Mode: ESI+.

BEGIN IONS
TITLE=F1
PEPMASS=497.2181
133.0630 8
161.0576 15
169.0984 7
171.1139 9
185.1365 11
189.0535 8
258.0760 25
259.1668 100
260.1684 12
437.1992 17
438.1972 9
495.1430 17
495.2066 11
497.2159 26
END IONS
Tentative composition C28H33O8+. A better scan would help confirm this. Retention 307 s.

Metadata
Organism or sample type: Citrus sinensis
Mass spectrometer: maXis 4G
Preparation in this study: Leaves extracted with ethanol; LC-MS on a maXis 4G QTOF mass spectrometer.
Extract: ethanol
Material: leaf
Method: maXis 4G LC-MS
Dataset: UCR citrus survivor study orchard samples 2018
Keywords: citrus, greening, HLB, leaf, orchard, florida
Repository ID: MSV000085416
